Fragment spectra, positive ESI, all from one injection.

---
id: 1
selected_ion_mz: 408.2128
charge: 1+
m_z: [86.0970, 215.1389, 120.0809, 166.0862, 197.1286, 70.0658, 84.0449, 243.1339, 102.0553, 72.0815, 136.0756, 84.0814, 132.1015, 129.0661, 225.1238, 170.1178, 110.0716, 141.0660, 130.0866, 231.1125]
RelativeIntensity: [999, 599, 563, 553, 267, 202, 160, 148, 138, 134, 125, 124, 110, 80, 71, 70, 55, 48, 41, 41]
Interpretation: [M+H]+ of C20H29N3O6; a weak lead is Glu-Ile-Phe, CCC(C)C(NC(=O)C(N)CCC(=O)O)C(=O)NC(Cc1ccccc1)C(=O)O or something close to it. Class: Polypeptides. Confidence 0.53. Elutes at 178 s.
Peak formulas, by exact mass: m/z 70.0658 C4H8N+ | m/z 72.0815 C4H10N+ | m/z 84.0449 C4H6NO+ | m/z 84.0814 C5H10N+ | m/z 86.0970 C5H12N+ | m/z 102.0553 C4H8NO2+ | m/z 110.0716 C5H8N3+ | m/z 120.0809 C8H10N+ | m/z 129.0661 C5H9N2O2+ | m/z 130.0866 C6H12NO2+ | m/z 132.1015 C6H14NO2+ | m/z 136.0756 C8H10NO+ | m/z 141.0660 C6H9N2O2+ | m/z 166.0862 C9H12NO2+ | m/z 170.1178 C9H16NO2+ | m/z 197.1286 C10H17N2O2+ | m/z 215.1389 C10H19N2O3+ | m/z 225.1238 C11H17N2O3+ | m/z 231.1125 C13H15N2O2+ | m/z 243.1339 C11H19N2O4+
Candidates for C20H29N3O6 [M+H]+, with the chance of each: Glu-Leu-Phe, CC(C)CC(NC(=O)C(N)CCC(=O)O)C(=O)NC(Cc1ccccc1)C(=O)O: 0.30 | Glu-Ile-Phe, CCC(C)C(NC(=O)C(N)CCC(=O)O)C(=O)NC(Cc1ccccc1)C(=O)O: 0.28 | none of these: 0.42

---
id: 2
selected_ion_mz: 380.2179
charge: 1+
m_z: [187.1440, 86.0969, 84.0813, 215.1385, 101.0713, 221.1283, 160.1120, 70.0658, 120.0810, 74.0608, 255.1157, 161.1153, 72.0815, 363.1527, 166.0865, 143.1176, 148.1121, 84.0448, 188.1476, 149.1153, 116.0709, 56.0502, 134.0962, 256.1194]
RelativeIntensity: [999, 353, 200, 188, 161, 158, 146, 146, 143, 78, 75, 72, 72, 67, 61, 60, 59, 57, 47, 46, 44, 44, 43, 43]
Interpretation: [M+H]+ of C19H29N3O5; a weak lead is Thr-Ile-Phe, CCC(C)C(NC(=O)C(N)C(C)O)C(=O)NC(Cc1ccccc1)C(=O)O or something close to it. Class: Polypeptides. Confidence 0.52. Elutes at 178 s.
Peak formulas, by exact mass: m/z 56.0502 C3H6N+ | m/z 70.0658 C4H8N+ | m/z 72.0815 C4H10N+ | m/z 74.0608 C3H8NO+ | m/z 84.0448 C4H6NO+ | m/z 84.0813 C5H10N+ | m/z 86.0969 C5H12N+ | m/z 101.0713 C4H9N2O+ | m/z 116.0709 C5H10NO2+ | m/z 120.0810 C8H10N+ | m/z 134.0962 C9H12N+ | m/z 143.1176 C7H15N2O+ | m/z 148.1121 C10H14N+ | m/z 160.1120 C11H14N+ | m/z 166.0865 C9H12NO2+ | m/z 187.1440 C9H19N2O2+ | m/z 215.1385 C10H19N2O3+ | m/z 221.1283 C12H17N2O2+ | m/z 256.1194 C12H18NO5+
Candidates for C19H29N3O5 [M+H]+, with the chance of each: Thr-Ile-Phe, CCC(C)C(NC(=O)C(N)C(C)O)C(=O)NC(Cc1ccccc1)C(=O)O: 0.44 | Thr-Leu-Phe, CC(C)CC(NC(=O)C(N)C(C)O)C(=O)NC(Cc1ccccc1)C(=O)O: 0.07 | none of these: 0.49

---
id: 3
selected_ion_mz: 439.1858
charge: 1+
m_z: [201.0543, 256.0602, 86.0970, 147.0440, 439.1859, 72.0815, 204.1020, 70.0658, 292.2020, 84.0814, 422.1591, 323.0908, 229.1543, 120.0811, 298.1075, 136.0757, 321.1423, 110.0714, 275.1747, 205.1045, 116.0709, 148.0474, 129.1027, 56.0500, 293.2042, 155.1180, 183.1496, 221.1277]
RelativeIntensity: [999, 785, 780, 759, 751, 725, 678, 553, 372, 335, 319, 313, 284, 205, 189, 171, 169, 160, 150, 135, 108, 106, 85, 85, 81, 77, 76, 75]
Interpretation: C24H27N2O6+; most likely C24H26N2O6 as [M+H]+. No structure assigned. A better scan would help confirm this. Confidence 0.80. Elutes at 179 s.
Peak formulas, by exact mass: m/z 56.0500 C3H6N+ | m/z 70.0658 C4H8N+ | m/z 72.0815 C4H10N+ | m/z 84.0814 C5H10N+ | m/z 86.0970 C5H12N+ | m/z 116.0709 C5H10NO2+ | m/z 120.0811 C8H10N+ | m/z 129.1027 C6H13N2O+ | m/z 136.0757 C8H10NO+ | m/z 147.0440 C9H7O2+ | m/z 155.1180 C8H15N2O+ | m/z 183.1496 C10H19N2O+ | m/z 201.0543 C12H9O3+ | m/z 204.1020 C12H14NO2+ | m/z 221.1277 C12H17N2O2+ | m/z 256.0602 C14H10NO4+ | m/z 275.1747 C16H23N2O2+ | m/z 298.1075 C17H16NO4+ | m/z 323.0908 C19H15O5+ | m/z 422.1591 C24H24NO6+ | m/z 439.1859 C24H27N2O6+ precursor

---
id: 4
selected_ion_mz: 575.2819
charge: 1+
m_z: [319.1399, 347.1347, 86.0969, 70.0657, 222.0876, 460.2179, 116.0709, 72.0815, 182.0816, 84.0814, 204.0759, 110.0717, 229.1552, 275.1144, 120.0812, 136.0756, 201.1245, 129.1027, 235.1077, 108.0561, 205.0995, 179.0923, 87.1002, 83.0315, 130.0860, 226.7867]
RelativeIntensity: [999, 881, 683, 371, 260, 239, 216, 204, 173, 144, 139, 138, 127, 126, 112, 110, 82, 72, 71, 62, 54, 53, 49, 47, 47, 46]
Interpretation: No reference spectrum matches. No confident formula. By mass alone: 129.1027 C6H13N2O+, 120.0812 C8H10N+, 116.0709 C5H10NO2+, 86.0969 C5H12N+, 84.0814 C5H10N+, 72.0815 C4H10N+, 70.0657 C4H8N+. Elutes at 179 s.

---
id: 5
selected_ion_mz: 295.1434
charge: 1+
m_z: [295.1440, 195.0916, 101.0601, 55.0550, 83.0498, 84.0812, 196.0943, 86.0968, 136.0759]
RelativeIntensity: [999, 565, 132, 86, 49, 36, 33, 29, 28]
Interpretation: [M+H]+ of C18H18N2O2; best candidate, uncertain: 5-(2-phenylbenzimidazol-1-yl)pentanoic acid, O=C(O)CCCCn1c(-c2ccccc2)nc2ccccc21. Confidence 0.61. Elutes at 179 s.
Peak formulas, by exact mass: m/z 55.0550 C4H7+ | m/z 83.0498 C5H7O+ | m/z 84.0812 C5H10N+ | m/z 86.0968 C5H12N+ | m/z 101.0601 C5H9O2+ | m/z 136.0759 C8H10NO+ | m/z 195.0916 C13H11N2+ | m/z 295.1440 C18H19N2O2+ precursor
Candidates for C18H18N2O2 [M+H]+, with the chance of each: 5-(2-phenylbenzimidazol-1-yl)pentanoic acid, O=C(O)CCCCn1c(-c2ccccc2)nc2ccccc21: 0.61 | 5-(acridin-9-ylamino)pentanoic acid, O=C(O)CCCCNc1c2ccccc2nc2ccccc12: 0.03 | none of these: 0.36

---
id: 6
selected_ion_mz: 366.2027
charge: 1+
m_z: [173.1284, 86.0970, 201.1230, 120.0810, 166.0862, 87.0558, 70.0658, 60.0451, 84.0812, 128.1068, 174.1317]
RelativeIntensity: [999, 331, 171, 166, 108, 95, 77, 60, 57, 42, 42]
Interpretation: [M+H]+ of C18H27N3O5; a weak lead is Ser-Leu-Phe, CC(C)CC(NC(=O)C(N)CO)C(=O)NC(Cc1ccccc1)C(=O)O or something close to it. Class: Polypeptides. Confidence 0.53. Elutes at 179 s.
Peak formulas, by exact mass: m/z 60.0451 C2H6NO+ | m/z 70.0658 C4H8N+ | m/z 84.0812 C5H10N+ | m/z 86.0970 C5H12N+ | m/z 87.0558 C3H7N2O+ | m/z 120.0810 C8H10N+ | m/z 128.1068 C7H14NO+ | m/z 166.0862 C9H12NO2+ | m/z 173.1284 C8H17N2O2+ | m/z 201.1230 C9H17N2O3+
Candidates for C18H27N3O5 [M+H]+, with the chance of each: Ser-Leu-Phe, CC(C)CC(NC(=O)C(N)CO)C(=O)NC(Cc1ccccc1)C(=O)O: 0.26 | Ser-Ile-Phe, CCC(C)C(NC(=O)C(N)CO)C(=O)NC(Cc1ccccc1)C(=O)O: 0.07 | none of these: 0.67

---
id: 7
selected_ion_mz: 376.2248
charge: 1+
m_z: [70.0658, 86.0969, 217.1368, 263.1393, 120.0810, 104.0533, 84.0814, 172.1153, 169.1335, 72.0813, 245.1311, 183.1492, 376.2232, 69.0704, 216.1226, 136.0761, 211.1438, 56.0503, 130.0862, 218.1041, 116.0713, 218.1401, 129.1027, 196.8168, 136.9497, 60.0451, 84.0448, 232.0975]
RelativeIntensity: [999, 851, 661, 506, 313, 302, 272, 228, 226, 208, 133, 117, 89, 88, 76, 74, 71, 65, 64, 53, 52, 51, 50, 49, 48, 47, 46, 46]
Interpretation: C20H30N3O4+; most likely C20H29N3O4 as [M+H]+. No structure assigned. Confidence 0.75. Elutes at 180 s.
Peak formulas, by exact mass: m/z 56.0503 C3H6N+ | m/z 60.0451 C2H6NO+ | m/z 69.0704 C5H9+ | m/z 70.0658 C4H8N+ | m/z 72.0813 C4H10N+ | m/z 84.0448 C4H6NO+ | m/z 84.0814 C5H10N+ | m/z 86.0969 C5H12N+ | m/z 116.0713 C5H10NO2+ | m/z 120.0810 C8H10N+ | m/z 129.1027 C6H13N2O+ | m/z 130.0862 C6H12NO2+ | m/z 136.0761 C8H10NO+ | m/z 169.1335 C9H17N2O+ | m/z 183.1492 C10H19N2O+ | m/z 211.1438 C11H19N2O2+ | m/z 216.1226 C10H18NO4+ | m/z 232.0975 C13H14NO3+ | m/z 263.1393 C14H19N2O3+ | m/z 376.2232 C20H30N3O4+ precursor

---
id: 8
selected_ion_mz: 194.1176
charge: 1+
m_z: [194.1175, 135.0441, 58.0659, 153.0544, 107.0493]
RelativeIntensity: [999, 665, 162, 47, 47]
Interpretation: [M]+ of C11H16NO2; best candidate, uncertain: (4-carboxyphenyl)methyl-trimethylazanium, C[N+](C)(C)Cc1ccc(C(=O)O)cc1. Confidence 0.56. Elutes at 181 s.
Peak formulas, by exact mass: m/z 58.0659 C3H8N+ | m/z 107.0493 C7H7O+ | m/z 135.0441 C8H7O2+ | m/z 194.1175 C11H16NO2+ precursor
Candidates for C11H16NO2 [M]+, with the chance of each: (4-carboxyphenyl)methyl-trimethylazanium, C[N+](C)(C)Cc1ccc(C(=O)O)cc1: 0.56 | (3-carboxyphenyl)methyl-trimethylazanium, C[N+](C)(C)Cc1cccc(C(=O)O)c1: 0.06 | none of these: 0.38

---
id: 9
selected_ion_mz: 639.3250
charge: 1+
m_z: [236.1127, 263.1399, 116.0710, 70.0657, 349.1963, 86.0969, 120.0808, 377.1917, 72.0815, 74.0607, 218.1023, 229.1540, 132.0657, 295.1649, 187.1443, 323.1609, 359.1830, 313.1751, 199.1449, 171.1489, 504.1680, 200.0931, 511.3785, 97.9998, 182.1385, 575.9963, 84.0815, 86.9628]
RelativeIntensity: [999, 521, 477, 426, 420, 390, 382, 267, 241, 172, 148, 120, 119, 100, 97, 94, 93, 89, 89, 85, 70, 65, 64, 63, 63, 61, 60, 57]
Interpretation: C30H47N4O11+; most likely C30H46N4O11 as [M+H]+. No structure assigned. Class: Carboxylic acids and derivatives. Confidence 0.88. Elutes at 182 s.
Peak formulas, by exact mass: m/z 70.0657 C4H8N+ | m/z 72.0815 C4H10N+ | m/z 74.0607 C3H8NO+ | m/z 84.0815 C5H10N+ | m/z 86.0969 C5H12N+ | m/z 116.0710 C5H10NO2+ | m/z 120.0808 C8H10N+ | m/z 132.0657 C5H10NO3+ | m/z 171.1489 C9H19N2O+ | m/z 187.1443 C9H19N2O2+ | m/z 199.1449 C10H19N2O2+ | m/z 218.1023 C9H16NO5+ | m/z 229.1540 C11H21N2O3+ | m/z 236.1127 C9H18NO6+ | m/z 263.1399 C14H19N2O3+ | m/z 295.1649 C15H23N2O4+ | m/z 313.1751 C15H25N2O5+ | m/z 323.1609 C16H23N2O5+ | m/z 359.1830 C16H27N2O7+ | m/z 377.1917 C16H29N2O8+
Candidates for C30H46N4O11 [M+H]+, with the chance of each: CCC(C)C(NC(=O)C(NCC(=O)C(O)C(O)C(O)CO)C(C)O)C(=O)NC(Cc1ccccc1)C(=O)N1CCCC1C(=O)O (in silico): 0.12 | CC(C)CC(NC(=O)C(NCC(=O)C(O)C(O)C(O)CO)C(C)O)C(=O)NC(Cc1ccccc1)C(=O)N1CCCC1C(=O)O (in silico): 0.08 | none of these: 0.80

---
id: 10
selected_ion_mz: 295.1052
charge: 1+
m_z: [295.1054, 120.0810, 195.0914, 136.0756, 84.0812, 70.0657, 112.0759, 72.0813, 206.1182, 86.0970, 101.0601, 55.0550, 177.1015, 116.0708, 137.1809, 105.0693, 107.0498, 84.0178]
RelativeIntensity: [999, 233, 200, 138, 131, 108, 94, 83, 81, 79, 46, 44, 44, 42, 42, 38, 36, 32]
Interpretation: C15H16N2NaO3+; most likely C15H16N2O3 as [M+Na]+. No structure assigned. This ion alone may not settle the call. Confidence 0.88. Elutes at 182 s.
Peak formulas, by exact mass: m/z 55.0550 C4H7+ | m/z 70.0657 C4H8N+ | m/z 72.0813 C4H10N+ | m/z 84.0812 C5H10N+ | m/z 86.0970 C5H12N+ | m/z 101.0601 C5H9O2+ | m/z 105.0693 C8H9+ | m/z 107.0498 C7H7O+ | m/z 112.0759 C6H10NO+ | m/z 116.0708 C5H10NO2+ | m/z 120.0810 C8H10N+ | m/z 136.0756 C8H10NO+ | m/z 177.1015 C10H13N2O+ | m/z 195.0914 C13H11N2+ | m/z 295.1054 C15H16N2NaO3+ precursor

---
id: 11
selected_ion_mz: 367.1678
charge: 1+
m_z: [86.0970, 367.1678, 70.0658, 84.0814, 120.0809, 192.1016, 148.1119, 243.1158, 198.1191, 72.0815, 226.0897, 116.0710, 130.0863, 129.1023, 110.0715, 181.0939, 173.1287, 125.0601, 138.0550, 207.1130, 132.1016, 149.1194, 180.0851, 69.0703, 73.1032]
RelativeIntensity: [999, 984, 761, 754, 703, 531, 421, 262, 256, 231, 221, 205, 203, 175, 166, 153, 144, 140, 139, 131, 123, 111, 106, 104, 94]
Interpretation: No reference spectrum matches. Tentative formulas, best first: C18H27N2O4S+, score 0.36. By mass alone: 173.1287 C8H17N2O2+, 148.1119 C10H14N+, 130.0863 C6H12NO2+, 125.0601 C7H9O2+, 120.0809 C8H10N+, 116.0710 C5H10NO2+, 110.0715 C5H8N3+, 86.0970 C5H12N+, 84.0814 C5H10N+, 72.0815 C4H10N+, 70.0658 C4H8N+, 69.0703 C5H9+. Elutes at 183 s.

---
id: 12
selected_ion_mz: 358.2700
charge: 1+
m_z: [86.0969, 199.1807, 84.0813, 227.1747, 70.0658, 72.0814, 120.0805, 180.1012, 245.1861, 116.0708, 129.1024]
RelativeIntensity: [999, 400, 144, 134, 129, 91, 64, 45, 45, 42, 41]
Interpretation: C18H36N3O4+; most likely C18H35N3O4 as [M+H]+. No structure assigned. Confidence 0.95. Elutes at 183 s.
Peak formulas, by exact mass: m/z 70.0658 C4H8N+ | m/z 72.0814 C4H10N+ | m/z 84.0813 C5H10N+ | m/z 86.0969 C5H12N+ | m/z 116.0708 C5H10NO2+ | m/z 120.0805 C8H10N+ | m/z 129.1024 C6H13N2O+ | m/z 180.1012 C10H14NO2+ | m/z 199.1807 C11H23N2O+ | m/z 227.1747 C12H23N2O2+ | m/z 245.1861 C12H25N2O3+
Candidates for C18H35N3O4 [M+H]+, with the chance of each: Leu-leu-leu, CC(C)CC(N)C(=O)NC(CC(C)C)C(=O)NC(CC(C)C)C(=O)O: 0.15 | Ile-Ile-Ile, CCC(C)C(N)C(=O)NC(C(=O)NC(C(=O)O)C(C)CC)C(C)CC: 0.04 | none of these: 0.81

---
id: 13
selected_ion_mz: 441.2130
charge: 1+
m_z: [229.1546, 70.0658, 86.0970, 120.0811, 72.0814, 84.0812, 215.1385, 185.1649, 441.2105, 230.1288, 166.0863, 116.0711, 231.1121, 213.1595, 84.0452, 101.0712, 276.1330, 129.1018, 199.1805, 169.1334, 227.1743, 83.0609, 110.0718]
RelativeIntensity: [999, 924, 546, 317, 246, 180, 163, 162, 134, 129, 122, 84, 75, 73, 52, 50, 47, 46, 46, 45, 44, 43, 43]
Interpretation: C23H29N4O5+; most likely C23H28N4O5 as [M+H]+. No structure assigned. A better scan would help confirm this. Confidence 0.71. Elutes at 184 s.
Peak formulas, by exact mass: m/z 70.0658 C4H8N+ | m/z 72.0814 C4H10N+ | m/z 83.0609 C4H7N2+ | m/z 84.0452 C4H6NO+ | m/z 84.0812 C5H10N+ | m/z 86.0970 C5H12N+ | m/z 101.0712 C4H9N2O+ | m/z 110.0718 C5H8N3+ | m/z 116.0711 C5H10NO2+ | m/z 120.0811 C8H10N+ | m/z 129.1018 C6H13N2O+ | m/z 166.0863 C9H12NO2+ | m/z 169.1334 C9H17N2O+ | m/z 185.1649 C10H21N2O+ | m/z 199.1805 C11H23N2O+ | m/z 213.1595 C11H21N2O2+ | m/z 215.1385 C10H19N2O3+ | m/z 229.1546 C11H21N2O3+ | m/z 230.1288 C13H16N3O+ | m/z 231.1121 C13H15N2O2+ | m/z 441.2105 C23H29N4O5+ precursor

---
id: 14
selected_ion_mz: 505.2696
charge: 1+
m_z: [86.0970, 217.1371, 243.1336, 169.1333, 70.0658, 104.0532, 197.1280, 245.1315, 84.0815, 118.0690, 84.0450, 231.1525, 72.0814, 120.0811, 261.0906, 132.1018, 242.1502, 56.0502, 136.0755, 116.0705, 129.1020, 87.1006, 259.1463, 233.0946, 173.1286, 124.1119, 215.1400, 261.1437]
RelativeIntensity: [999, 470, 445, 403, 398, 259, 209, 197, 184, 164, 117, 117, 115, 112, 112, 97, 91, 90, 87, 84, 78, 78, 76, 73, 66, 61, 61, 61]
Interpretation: Best ion formula, uncertain: C22H41N4O7S+. Confidence 0.59. Elutes at 185 s.
Peak formulas, by exact mass: m/z 56.0502 C3H6N+ | m/z 70.0658 C4H8N+ | m/z 72.0814 C4H10N+ | m/z 84.0450 C4H6NO+ | m/z 84.0815 C5H10N+ | m/z 86.0970 C5H12N+ | m/z 104.0532 C4H10NS+ | m/z 116.0705 C5H10NO2+ | m/z 118.0690 C5H12NS+ | m/z 120.0811 C8H10N+ | m/z 124.1119 C8H14N+ | m/z 129.1020 C6H13N2O+ | m/z 132.1018 C6H14NO2+ | m/z 136.0755 C8H10NO+ | m/z 169.1333 C9H17N2O+ | m/z 173.1286 C8H17N2O2+ | m/z 197.1280 C10H17N2O2+ | m/z 215.1400 C10H19N2O3+ | m/z 217.1371 C10H21N2OS+ | m/z 231.1525 C11H23N2OS+ | m/z 242.1502 C11H20N3O3+ | m/z 243.1336 C11H19N2O4+ | m/z 245.1315 C11H21N2O2S+

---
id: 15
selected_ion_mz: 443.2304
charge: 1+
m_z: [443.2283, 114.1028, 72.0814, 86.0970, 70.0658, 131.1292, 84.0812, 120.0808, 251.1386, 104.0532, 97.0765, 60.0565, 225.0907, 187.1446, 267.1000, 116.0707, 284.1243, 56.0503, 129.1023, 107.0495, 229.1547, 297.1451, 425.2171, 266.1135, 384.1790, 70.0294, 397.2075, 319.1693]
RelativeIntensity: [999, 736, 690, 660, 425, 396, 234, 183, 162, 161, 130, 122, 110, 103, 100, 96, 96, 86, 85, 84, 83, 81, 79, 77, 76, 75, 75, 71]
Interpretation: C23H31N4O5+; most likely C23H30N4O5 as [M+H]+. No structure assigned. A better scan would help confirm this. Confidence 0.73. Elutes at 186 s.
Peak formulas, by exact mass: m/z 56.0503 C3H6N+ | m/z 70.0294 C3H4NO+ | m/z 70.0658 C4H8N+ | m/z 72.0814 C4H10N+ | m/z 84.0812 C5H10N+ | m/z 86.0970 C5H12N+ | m/z 97.0765 C5H9N2+ | m/z 107.0495 C7H7O+ | m/z 114.1028 C5H12N3+ | m/z 116.0707 C5H10NO2+ | m/z 120.0808 C8H10N+ | m/z 129.1023 C6H13N2O+ | m/z 131.1292 C5H15N4+ | m/z 187.1446 C9H19N2O2+ | m/z 225.0907 C15H13O2+ | m/z 229.1547 C11H21N2O3+ | m/z 251.1386 C13H19N2O3+ | m/z 266.1135 C12H16N3O4+ | m/z 267.1000 C15H13N3O2+• | m/z 284.1243 C12H18N3O5+ | m/z 297.1451 C14H21N2O5+ | m/z 384.1790 C20H24N4O4+• | m/z 425.2171 C23H29N4O4+ | m/z 443.2283 C23H31N4O5+ precursor

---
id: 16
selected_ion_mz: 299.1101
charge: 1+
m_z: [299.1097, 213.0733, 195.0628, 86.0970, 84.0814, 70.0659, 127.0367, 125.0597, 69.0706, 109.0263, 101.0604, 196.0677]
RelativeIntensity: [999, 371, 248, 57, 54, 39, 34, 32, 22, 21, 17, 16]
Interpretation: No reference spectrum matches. No confident formula. By mass alone: 86.0970 C5H12N+, 84.0814 C5H10N+, 70.0659 C4H8N+, 69.0706 C5H9+. Elutes at 187 s.

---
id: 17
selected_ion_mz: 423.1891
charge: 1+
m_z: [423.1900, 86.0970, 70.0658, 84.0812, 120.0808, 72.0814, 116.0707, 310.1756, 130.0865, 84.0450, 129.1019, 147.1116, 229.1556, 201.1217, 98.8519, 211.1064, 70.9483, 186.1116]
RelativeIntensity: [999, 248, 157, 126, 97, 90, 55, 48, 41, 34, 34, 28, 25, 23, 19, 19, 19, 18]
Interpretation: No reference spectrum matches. No confident formula. By mass alone: 130.0865 C6H12NO2+, 120.0808 C8H10N+, 116.0707 C5H10NO2+, 86.0970 C5H12N+, 84.0812 C5H10N+, 84.0450 C4H6NO+, 72.0814 C4H10N+, 70.0658 C4H8N+. Elutes at 188 s.

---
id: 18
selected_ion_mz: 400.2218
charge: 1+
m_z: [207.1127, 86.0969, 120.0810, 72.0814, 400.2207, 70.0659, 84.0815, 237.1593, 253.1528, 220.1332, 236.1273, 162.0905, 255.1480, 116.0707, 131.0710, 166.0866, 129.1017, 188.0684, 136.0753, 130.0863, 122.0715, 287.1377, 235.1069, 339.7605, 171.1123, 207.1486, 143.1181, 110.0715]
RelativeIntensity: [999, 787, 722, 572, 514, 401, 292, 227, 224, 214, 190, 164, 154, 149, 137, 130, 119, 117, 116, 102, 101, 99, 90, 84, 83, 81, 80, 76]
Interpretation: Best ion formula, uncertain: C20H31N3NaO4+. This ion alone may not settle the call. Confidence 0.73. Elutes at 188 s.
Peak formulas, by exact mass: m/z 70.0659 C4H8N+ | m/z 72.0814 C4H10N+ | m/z 84.0815 C5H10N+ | m/z 86.0969 C5H12N+ | m/z 110.0715 C5H8N3+ | m/z 116.0707 C5H10NO2+ | m/z 120.0810 C8H10N+ | m/z 122.0715 C6H8N3+ | m/z 129.1017 C6H13N2O+ | m/z 130.0863 C6H12NO2+ | m/z 131.0710 C6H11O3+ | m/z 136.0753 C8H10NO+ | m/z 143.1181 C7H15N2O+ | m/z 166.0866 C9H12NO2+ | m/z 171.1123 C8H15N2O2+ | m/z 188.0684 C9H11NNaO2+ | m/z 207.1127 C11H15N2O2+ | m/z 207.1486 C12H19N2O+ | m/z 220.1332 C13H18NO2+ | m/z 235.1069 C12H15N2O3+ | m/z 236.1273 C13H18NO3+ | m/z 237.1593 C13H21N2O2+ | m/z 253.1528 C11H22N2NaO3+ | m/z 255.1480 C14H20N2NaO+ | m/z 287.1377 C14H20N2NaO3+ | m/z 400.2207 C20H31N3NaO4+ precursor

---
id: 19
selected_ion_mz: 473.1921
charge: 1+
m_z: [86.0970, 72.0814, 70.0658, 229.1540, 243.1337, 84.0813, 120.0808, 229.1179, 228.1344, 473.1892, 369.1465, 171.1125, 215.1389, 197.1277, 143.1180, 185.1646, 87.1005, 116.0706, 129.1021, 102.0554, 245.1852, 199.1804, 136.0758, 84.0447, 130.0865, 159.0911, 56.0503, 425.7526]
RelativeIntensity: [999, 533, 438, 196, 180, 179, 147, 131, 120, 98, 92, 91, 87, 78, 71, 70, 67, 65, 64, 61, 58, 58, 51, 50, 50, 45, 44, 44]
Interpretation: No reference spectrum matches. Tentative formulas, best first: C24H29N2O8+, score 0.16. By mass alone: 136.0758 C8H10NO+, 120.0808 C8H10N+, 116.0706 C5H10NO2+, 102.0554 C4H8NO2+, 86.0970 C5H12N+, 84.0813 C5H10N+, 84.0447 C4H6NO+, 72.0814 C4H10N+, 70.0658 C4H8N+. Elutes at 188 s.

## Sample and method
Sample origin: Rattus norvegicus
Acquired on: Q Exactive
Preparation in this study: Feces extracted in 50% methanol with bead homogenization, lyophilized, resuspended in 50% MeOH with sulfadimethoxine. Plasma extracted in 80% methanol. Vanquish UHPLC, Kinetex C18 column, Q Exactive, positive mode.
Time: time point 1
Strain: Sprague Dawley
Extract: methanol-water methanol-water (1:1)
Latitude and longitude as deposited: 42.06 N, 87.67 W
Method: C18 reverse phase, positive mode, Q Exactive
Treatment: prebiotic diet (GOS and polydextrose)
Material: feces
Dataset: ONR Primary - Stool and Plasma
